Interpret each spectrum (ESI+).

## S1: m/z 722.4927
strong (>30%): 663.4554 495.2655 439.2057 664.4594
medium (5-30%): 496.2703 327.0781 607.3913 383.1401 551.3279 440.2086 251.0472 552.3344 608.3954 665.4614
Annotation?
Best ion formula, uncertain: C44H69NO5P+. RT 556 s.
Peak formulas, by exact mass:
- 327.0781: C18H16O4P+
- 383.1401: C22H24O4P+
- 495.2655: C30H40O4P+
- 551.3279: C34H48O4P+ (C10H21NO lost)

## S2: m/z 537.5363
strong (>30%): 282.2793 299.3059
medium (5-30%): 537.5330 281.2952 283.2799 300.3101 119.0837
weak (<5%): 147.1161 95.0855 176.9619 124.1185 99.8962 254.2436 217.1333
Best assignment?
[M+H]+ of C34H68N2O2; a weak lead is N-[2-(hexadecanoylamino)ethyl]hexadecanamide, CCCCCCCCCCCCCCCC(=O)NCCNC(=O)CCCCCCCCCCCCCCC or something close to it. RT 559 s.
Peak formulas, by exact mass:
- 281.2952: C18H37N2+
- 282.2793: C18H36NO+
- 537.5330: C34H69N2O2+ precursor
Ranked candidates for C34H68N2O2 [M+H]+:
- 65% N-[2-(hexadecanoylamino)ethyl]hexadecanamide, CCCCCCCCCCCCCCCC(=O)NCCNC(=O)CCCCCCCCCCCCCCC
- 35% something else

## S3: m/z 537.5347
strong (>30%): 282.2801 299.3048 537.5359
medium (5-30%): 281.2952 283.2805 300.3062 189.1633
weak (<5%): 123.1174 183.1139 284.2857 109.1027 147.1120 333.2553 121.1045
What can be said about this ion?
Ion formula C34H69N2O2+; adduct and structure open. A better scan would help confirm this. RT 559 s.

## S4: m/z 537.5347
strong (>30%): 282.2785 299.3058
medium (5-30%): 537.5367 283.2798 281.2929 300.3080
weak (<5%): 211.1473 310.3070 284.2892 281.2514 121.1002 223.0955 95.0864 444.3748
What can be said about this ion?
[M+H]+ of C34H68N2O2; a weak lead is N-[2-(hexadecanoylamino)ethyl]hexadecanamide, CCCCCCCCCCCCCCCC(=O)NCCNC(=O)CCCCCCCCCCCCCCC or something close to it. Class: Fatty Acyls. A better scan would help confirm this. RT 561 s.
Peak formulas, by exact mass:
- 282.2785: C18H36NO+
- 299.3058: C18H39N2O+
- 537.5367: C34H69N2O2+ precursor
Ranked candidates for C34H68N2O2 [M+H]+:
- 63% N-[2-(hexadecanoylamino)ethyl]hexadecanamide, CCCCCCCCCCCCCCCC(=O)NCCNC(=O)CCCCCCCCCCCCCCC
- 37% something else

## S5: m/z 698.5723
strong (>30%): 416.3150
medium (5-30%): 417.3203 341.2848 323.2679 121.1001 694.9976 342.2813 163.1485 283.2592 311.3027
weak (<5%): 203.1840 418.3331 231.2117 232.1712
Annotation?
Best ion formula, uncertain: C44H76NO5+. A better scan would help confirm this. RT 561 s.
Peak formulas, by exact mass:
- 121.1001: C9H13+
- 163.1485: C12H19+
- 416.3150: C26H42NO3+
Ranked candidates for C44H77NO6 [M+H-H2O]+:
- 22% CCCCCCCCCCCCCCCCCC(=O)OC1CCC2(C)C(CCC3C2CC(O)C2(C)C(C(C)CCC(=O)NCC(=O)O)CCC32)C1
- 78% something else

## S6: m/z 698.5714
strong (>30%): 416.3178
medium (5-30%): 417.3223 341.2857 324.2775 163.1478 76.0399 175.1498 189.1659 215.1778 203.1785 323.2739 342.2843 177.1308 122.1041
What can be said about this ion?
Best ion formula, uncertain: C44H76NO5+. A better scan would help confirm this. RT 563 s.

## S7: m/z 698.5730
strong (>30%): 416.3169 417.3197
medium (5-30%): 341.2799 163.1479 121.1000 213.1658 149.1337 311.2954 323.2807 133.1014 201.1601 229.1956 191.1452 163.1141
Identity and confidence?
Best ion formula, uncertain: C44H76NO5+. A better scan would help confirm this. RT 564 s.

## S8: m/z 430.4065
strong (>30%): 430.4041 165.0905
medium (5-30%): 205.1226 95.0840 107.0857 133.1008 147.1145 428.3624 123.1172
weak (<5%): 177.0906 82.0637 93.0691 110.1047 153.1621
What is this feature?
Fragments with one fitting formula: 165.0905 C10H13O2+, 133.1008 C10H13+. RT 566 s.

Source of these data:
Source: Homo sapiens
MS platform: maXis
Preparation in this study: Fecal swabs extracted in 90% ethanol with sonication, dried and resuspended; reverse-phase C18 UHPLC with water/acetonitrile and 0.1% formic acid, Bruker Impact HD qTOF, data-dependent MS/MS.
Run details: extract: 90% ethanol; material: feces (swab extract)
Dataset: AMG 500 09202016
Tags: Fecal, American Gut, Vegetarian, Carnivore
